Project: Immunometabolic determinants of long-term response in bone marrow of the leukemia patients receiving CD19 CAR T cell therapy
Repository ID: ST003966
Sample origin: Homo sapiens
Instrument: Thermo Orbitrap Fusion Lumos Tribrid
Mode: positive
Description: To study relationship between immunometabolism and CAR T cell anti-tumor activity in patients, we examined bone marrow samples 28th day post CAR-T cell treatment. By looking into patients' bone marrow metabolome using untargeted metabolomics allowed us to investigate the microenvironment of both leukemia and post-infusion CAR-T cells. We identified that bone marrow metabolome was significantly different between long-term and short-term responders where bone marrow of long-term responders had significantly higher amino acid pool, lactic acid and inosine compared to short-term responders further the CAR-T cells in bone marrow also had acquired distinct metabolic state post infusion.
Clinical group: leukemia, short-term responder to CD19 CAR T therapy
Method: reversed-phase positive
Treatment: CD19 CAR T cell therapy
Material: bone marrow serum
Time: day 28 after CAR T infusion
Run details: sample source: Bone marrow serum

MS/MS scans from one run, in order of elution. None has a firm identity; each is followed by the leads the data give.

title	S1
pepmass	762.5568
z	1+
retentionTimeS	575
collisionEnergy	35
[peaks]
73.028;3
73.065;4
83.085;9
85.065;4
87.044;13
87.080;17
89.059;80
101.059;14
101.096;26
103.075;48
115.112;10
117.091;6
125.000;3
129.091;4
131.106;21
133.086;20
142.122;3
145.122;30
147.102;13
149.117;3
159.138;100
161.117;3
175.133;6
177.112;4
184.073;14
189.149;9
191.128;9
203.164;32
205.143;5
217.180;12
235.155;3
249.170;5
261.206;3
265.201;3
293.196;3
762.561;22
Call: Main product ions: 203.164 C11H23O3+, 159.138 C9H19O2+, 103.075 C5H11O2+, 89.059 C4H9O2+. Tentative composition C37H80NO14+. Estimated probability 0.78.

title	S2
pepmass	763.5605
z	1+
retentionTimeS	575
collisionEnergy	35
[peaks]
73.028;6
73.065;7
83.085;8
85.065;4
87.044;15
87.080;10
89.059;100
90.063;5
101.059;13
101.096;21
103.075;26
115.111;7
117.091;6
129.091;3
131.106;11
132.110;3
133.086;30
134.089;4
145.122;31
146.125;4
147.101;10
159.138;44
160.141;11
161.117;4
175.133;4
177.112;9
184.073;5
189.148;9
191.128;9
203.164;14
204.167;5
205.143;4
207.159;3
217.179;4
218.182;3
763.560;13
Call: Tentative composition C37H80NO14+. What was isolated is the M+1 isotope of that ion. Estimated probability 0.76.

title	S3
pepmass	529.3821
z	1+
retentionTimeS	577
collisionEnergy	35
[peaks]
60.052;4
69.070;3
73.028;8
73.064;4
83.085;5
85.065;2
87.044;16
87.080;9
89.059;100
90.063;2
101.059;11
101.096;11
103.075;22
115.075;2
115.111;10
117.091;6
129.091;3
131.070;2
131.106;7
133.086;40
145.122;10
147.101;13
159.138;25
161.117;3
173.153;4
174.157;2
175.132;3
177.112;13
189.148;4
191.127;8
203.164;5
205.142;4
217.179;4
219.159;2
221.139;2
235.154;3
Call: Reads as multiply charged ion. This ion alone may not settle the call. Estimated probability 0.90. The spectrum may be mixed.

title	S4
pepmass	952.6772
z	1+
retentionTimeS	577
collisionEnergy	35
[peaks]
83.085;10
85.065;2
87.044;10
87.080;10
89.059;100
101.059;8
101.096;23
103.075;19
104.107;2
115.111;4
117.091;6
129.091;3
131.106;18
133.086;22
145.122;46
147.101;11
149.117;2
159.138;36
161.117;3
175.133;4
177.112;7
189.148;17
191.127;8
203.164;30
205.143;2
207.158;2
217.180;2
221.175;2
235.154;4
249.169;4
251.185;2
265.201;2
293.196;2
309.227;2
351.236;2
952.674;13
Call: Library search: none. No confident formula. By mass alone: 159.138 C9H19O2+, 145.122 C8H17O2+, 133.086 C6H13O3+, 101.096 C6H13O+, 89.059 C4H9O2+. Often a marker: 133.086 (polyethylene glycol unit), 89.059 (polyethylene glycol unit); isomers are possible.

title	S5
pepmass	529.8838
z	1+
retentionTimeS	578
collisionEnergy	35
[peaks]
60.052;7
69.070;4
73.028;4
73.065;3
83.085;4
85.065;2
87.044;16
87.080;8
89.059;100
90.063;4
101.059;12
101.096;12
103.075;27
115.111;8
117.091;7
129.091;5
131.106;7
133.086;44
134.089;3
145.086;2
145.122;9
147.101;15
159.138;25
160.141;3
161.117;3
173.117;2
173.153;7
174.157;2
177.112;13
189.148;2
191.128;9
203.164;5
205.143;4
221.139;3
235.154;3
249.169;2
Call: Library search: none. No confident formula. By mass alone: 159.138 C9H19O2+, 133.086 C6H13O3+, 103.075 C5H11O2+, 89.059 C4H9O2+, 87.044 C4H7O2+. Often a marker: 133.086 (polyethylene glycol unit), 89.059 (polyethylene glycol unit); isomers are possible. The spectrum may be mixed.

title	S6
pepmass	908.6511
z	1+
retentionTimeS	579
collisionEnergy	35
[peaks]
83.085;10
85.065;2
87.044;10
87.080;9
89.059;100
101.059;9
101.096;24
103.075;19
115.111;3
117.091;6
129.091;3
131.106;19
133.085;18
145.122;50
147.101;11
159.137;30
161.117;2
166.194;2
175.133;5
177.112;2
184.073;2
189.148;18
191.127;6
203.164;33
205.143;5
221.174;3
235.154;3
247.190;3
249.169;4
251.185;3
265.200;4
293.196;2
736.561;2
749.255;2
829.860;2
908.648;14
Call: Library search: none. No confident formula. By mass alone: 159.137 C9H19O2+, 145.122 C8H17O2+, 131.106 C7H15O2+, 101.096 C6H13O+, 89.059 C4H9O2+. Often a marker: 89.059 (polyethylene glycol unit); isomers are possible.

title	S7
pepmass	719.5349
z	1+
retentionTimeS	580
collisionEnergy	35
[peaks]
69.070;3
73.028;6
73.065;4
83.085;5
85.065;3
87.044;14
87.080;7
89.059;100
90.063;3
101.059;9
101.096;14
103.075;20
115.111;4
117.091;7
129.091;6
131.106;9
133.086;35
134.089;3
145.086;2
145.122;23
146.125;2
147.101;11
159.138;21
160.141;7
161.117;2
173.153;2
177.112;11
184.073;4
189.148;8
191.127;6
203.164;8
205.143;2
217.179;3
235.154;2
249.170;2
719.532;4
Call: C35H76NO13+; most likely C35H72O13 as [M+NH4]+. No structure assigned. Class: Organooxygen compounds. What was isolated is the M+1 isotope of that ion. Estimated probability 0.83. The spectrum may be mixed.

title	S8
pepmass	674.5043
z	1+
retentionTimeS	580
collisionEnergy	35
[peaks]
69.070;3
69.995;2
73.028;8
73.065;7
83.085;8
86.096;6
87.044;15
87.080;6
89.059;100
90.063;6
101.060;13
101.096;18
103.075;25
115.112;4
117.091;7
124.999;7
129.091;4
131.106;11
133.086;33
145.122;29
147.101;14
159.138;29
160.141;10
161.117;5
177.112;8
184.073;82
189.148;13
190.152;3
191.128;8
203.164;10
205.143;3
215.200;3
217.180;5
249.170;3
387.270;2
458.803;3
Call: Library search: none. No confident formula. By mass alone: 159.138 C9H19O2+, 145.122 C8H17O2+, 133.086 C6H13O3+, 103.075 C5H11O2+, 89.059 C4H9O2+. Often a marker: 133.086 (polyethylene glycol unit), 89.059 (polyethylene glycol unit); isomers are possible.

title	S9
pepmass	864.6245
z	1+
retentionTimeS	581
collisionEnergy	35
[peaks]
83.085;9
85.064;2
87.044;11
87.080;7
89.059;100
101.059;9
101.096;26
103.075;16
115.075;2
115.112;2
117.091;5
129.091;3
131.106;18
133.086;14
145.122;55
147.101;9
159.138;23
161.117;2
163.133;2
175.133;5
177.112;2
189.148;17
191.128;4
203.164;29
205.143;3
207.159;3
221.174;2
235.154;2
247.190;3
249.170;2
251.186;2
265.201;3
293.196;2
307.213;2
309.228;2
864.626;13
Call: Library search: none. No confident formula. By mass alone: 159.138 C9H19O2+, 145.122 C8H17O2+, 131.106 C7H15O2+, 101.096 C6H13O+, 89.059 C4H9O2+. Often a marker: 89.059 (polyethylene glycol unit); isomers are possible.

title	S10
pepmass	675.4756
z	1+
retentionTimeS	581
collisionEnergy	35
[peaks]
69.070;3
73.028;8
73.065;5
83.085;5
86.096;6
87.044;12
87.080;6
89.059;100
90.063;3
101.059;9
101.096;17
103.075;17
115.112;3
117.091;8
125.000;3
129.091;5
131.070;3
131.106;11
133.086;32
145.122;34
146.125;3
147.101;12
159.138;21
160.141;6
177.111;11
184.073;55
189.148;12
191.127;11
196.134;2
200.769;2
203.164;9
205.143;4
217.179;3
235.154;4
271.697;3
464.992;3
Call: Reads as multiply charged ion. This ion alone may not settle the call. Estimated probability 0.90. The spectrum may be mixed.

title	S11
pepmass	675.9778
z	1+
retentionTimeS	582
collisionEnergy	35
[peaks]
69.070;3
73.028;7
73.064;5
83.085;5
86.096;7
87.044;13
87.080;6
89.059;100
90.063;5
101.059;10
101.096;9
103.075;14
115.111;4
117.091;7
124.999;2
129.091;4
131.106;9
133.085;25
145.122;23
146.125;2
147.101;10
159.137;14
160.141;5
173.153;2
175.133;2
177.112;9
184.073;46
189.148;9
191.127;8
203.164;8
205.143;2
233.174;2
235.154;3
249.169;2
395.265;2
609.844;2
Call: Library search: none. No confident formula. By mass alone: 159.137 C9H19O2+, 145.122 C8H17O2+, 133.085 C6H13O3+, 103.075 C5H11O2+, 89.059 C4H9O2+. Often a marker: 133.085 (polyethylene glycol unit), 89.059 (polyethylene glycol unit); isomers are possible. The spectrum may be mixed.

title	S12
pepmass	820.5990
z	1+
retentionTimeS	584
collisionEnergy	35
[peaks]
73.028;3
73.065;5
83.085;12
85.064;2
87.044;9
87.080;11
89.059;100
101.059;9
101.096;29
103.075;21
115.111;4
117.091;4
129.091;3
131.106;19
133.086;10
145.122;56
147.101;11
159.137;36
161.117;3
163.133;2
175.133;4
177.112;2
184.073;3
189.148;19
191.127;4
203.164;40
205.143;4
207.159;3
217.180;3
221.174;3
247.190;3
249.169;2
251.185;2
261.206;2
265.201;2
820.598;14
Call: Tentative composition C40H86NO15+. Estimated probability 0.58.

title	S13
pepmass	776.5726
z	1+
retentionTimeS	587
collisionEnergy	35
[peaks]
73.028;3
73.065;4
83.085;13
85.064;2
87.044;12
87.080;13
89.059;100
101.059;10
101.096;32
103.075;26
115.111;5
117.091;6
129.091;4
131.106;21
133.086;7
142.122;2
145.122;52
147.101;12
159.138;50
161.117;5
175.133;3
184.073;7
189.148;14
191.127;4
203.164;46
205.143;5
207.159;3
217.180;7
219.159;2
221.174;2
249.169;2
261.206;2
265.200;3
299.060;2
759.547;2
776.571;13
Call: Tentative composition C38H82NO14+. This spectrum alone may not be enough to confirm it. Estimated probability 0.73.
Possible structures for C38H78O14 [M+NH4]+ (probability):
0.23 CCCCCCCCCCCCOCCOCCOCCOCCOCCOCCOCCOCCOCCOCCOCCOCCOCCO
0.77 something else

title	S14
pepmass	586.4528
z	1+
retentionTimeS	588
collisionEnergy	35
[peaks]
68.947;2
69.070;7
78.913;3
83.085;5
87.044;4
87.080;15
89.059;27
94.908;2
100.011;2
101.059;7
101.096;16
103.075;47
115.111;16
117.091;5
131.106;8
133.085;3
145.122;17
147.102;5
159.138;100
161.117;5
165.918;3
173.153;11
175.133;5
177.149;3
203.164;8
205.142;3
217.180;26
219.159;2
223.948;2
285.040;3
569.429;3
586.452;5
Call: Fragments: 217.180 C12H25O3+, 159.138 C9H19O2+, 103.075 C5H11O2+, 89.059 C4H9O2+. C29H64NO10+; most likely C29H60O10 as [M+NH4]+. No structure assigned. Estimated probability 0.80.
Possible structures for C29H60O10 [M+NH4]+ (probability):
0.07 CCCCOCC(C)OCC(C)OCC(C)OCC(C)OCC(C)OCC(C)OCC(C)OCCOCCO (in silico)
0.03 CCCCCCOCCOCCOCCOCCOCCOCCOCCOCCOCCOCC(C)CC
0.90 something else

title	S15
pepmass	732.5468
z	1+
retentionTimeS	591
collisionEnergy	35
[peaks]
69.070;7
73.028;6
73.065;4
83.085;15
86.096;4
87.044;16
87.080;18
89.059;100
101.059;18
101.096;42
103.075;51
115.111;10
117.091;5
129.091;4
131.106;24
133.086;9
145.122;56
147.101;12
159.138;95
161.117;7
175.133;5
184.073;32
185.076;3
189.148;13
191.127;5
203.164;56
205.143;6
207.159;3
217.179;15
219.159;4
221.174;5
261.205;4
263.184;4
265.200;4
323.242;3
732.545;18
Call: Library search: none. Ranked ion formulas (unconfirmed): C40H80NO6P2+ (score 0.43, explains 100%). By mass alone: 159.138 C9H19O2+, 145.122 C8H17O2+, 103.075 C5H11O2+, 101.096 C6H13O+, 89.059 C4H9O2+. Often a marker: 89.059 (polyethylene glycol unit); isomers are possible.

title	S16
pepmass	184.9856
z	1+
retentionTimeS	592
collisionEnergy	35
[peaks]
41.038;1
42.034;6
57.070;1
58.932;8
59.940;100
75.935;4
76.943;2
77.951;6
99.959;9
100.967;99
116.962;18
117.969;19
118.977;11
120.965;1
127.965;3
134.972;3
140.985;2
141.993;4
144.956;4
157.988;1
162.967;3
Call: Reads as inorganic or metal-containing ion. Estimated probability 0.80.
